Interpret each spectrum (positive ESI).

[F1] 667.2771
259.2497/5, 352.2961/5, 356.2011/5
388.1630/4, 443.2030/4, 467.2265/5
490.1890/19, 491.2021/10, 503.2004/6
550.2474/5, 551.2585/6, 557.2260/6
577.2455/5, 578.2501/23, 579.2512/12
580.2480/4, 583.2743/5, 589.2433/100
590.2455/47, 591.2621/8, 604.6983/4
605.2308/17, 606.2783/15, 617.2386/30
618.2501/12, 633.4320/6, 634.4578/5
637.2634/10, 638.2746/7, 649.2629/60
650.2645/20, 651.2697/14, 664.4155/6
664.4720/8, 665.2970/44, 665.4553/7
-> Tentative composition C37H39N4O8+. Confidence 0.68. Observed at 8.5 min.
Fragment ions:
m/z 490.1890 C34H24N3O+
m/z 557.2260 C32H33N2O7+
m/z 577.2455 C34H33N4O5+
m/z 578.2501 C31H36N3O8+
m/z 579.2512 C35H35N2O6+
m/z 589.2433 C35H33N4O5+
m/z 591.2621 C35H35N4O5+
m/z 617.2386 C36H33N4O6+
m/z 637.2634 C36H37N4O7+
m/z 649.2629 C37H37N4O7+

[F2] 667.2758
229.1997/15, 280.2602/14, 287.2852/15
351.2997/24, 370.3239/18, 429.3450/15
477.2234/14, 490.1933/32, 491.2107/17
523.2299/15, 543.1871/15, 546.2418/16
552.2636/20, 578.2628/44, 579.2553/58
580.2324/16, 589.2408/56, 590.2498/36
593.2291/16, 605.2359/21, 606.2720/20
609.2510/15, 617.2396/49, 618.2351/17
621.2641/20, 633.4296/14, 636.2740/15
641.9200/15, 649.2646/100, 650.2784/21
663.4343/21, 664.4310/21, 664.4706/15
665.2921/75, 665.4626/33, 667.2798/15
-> Tentative composition C37H39N4O8+. Observed at 8.6 min.

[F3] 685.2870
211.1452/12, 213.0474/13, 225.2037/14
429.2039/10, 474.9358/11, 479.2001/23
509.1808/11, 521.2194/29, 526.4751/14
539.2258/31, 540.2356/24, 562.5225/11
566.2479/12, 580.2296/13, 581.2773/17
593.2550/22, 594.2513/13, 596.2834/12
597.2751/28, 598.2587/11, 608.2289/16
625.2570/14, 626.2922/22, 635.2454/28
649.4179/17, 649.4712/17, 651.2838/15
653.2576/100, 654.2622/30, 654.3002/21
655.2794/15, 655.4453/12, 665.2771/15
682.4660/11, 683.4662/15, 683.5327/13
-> Tentative composition C37H41N4O9+. This ion alone may not settle the call. Observed at 8.6 min.

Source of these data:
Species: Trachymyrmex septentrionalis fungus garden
MS platform: maXis
Material: fungus garden
Extract: dichloromethane/methanol
Method: C18 reversed phase, ESI, maXis Q-TOF
Dataset: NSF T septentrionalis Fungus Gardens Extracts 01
